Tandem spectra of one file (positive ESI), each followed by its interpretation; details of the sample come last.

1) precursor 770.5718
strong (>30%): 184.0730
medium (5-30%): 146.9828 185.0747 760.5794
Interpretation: Likely formula C43H80NO8P ([M+H]+, ion C43H81NO8P+). RT = 494 s

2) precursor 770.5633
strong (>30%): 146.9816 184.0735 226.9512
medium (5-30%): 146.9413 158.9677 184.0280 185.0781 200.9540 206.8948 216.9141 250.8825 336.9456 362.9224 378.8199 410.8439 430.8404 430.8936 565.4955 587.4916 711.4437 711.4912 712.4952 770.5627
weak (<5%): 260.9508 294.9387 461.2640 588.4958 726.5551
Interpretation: Neutral losses: C3H9N to 711.4912. Tentative composition C43H81NO8P+. RT = 559 s

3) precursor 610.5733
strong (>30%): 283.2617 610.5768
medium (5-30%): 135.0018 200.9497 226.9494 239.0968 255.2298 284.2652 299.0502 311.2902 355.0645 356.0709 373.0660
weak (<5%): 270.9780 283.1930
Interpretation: Peaks explained: 283.2617 C18H35O2+, 255.2298 C16H31O2+. Tentative composition C38H76NO4+. RT = 589 s.
Structure candidates for C38H76NO4 [M]+, most likely first: bis(2-hexadecanoyloxyethyl)-dimethylazanium, CCCCCCCCCCCCCCCC(=O)OCC[N+](C)(C)CCOC(=O)CCCCCCCCCCCCCCC: 0.15 | not listed: 0.85

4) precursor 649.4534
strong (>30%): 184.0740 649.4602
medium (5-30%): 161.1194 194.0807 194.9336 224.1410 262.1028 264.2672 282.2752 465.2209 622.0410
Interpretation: Fragment formulas: 264.2672 C18H34N+, 194.9336 C3O8P+, 194.0807 C10H12NO3+. Tentative composition C33H66N2O8P+. RT = 399 s

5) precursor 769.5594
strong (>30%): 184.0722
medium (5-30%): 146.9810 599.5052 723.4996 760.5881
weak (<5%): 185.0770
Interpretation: Tentative composition C43H79NO8P+. RT = 461 s

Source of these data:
Instrument: maXis
This injection: run type: blank; method: positive mode LC-MS/MS, maXis
Title: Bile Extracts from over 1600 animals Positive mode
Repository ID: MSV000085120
